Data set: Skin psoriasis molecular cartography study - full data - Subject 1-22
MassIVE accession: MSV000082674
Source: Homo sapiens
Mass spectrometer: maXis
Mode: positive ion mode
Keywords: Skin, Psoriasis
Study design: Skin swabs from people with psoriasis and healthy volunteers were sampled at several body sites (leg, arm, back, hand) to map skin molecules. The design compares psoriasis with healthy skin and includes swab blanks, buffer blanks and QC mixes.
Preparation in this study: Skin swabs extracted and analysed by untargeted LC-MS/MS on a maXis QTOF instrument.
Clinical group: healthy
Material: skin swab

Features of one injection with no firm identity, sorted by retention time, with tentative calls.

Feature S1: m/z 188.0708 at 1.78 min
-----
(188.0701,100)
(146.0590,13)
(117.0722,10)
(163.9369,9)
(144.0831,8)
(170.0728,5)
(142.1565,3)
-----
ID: Ion formula C11H10NO2+; adduct and structure open.

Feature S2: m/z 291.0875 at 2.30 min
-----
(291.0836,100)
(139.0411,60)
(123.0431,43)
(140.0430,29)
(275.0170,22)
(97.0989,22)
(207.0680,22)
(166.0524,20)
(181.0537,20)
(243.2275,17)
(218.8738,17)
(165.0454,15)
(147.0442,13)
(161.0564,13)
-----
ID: Best ion formula, uncertain: C15H15O6+. Much of the strong signal is not assigned to this ion.

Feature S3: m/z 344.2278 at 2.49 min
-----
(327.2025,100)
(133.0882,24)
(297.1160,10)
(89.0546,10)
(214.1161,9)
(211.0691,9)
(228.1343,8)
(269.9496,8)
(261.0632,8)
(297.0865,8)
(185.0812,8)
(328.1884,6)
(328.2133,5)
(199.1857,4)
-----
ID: Ion formula C14H34NO8+; adduct and structure open. Likely class: Organooxygen compounds. A better scan would help confirm this. Estimated probability 0.98.
Assigned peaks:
185.0812 C9H13O4+ (C5H21NO4 lost)
327.2025 C14H31O8+ (NH3 lost)

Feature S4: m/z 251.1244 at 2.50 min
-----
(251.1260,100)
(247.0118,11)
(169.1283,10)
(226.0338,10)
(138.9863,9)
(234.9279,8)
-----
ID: Best ion formula, uncertain: C12H20NaO4+. A better scan would help confirm this.

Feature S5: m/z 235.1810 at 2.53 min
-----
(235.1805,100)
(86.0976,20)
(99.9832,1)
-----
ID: C14H23N2O+; most likely C14H22N2O as [M+H]+. No structure assigned. A better scan would help confirm this. Estimated probability 0.90.
Assigned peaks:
86.0976 C5H12N+ (C9H11NO lost)
235.1805 C14H23N2O+ precursor

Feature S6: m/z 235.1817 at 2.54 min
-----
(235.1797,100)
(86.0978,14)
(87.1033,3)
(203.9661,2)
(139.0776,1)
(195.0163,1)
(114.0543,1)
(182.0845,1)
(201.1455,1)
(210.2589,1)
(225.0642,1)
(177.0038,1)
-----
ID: Ion formula C14H23N2O+; adduct and structure open. A better scan would help confirm this.

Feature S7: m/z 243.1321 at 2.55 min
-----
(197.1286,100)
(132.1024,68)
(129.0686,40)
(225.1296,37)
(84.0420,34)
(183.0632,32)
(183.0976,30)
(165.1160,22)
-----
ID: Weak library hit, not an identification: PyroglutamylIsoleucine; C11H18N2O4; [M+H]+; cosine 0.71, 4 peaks. Ranked ion formulas (unconfirmed): C11H19N2O4+ (score 0.49, explains 47%). Small ions: 132.1024 C6H14NO2+.

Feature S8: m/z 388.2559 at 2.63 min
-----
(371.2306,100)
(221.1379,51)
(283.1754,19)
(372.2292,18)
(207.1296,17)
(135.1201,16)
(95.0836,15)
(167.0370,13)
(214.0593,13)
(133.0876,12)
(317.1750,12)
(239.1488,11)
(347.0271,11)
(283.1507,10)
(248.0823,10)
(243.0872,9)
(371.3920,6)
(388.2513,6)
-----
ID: Ion formula C16H38NO9+; adduct and structure open. A better scan would help confirm this. Much of the strong signal is not assigned to this ion.
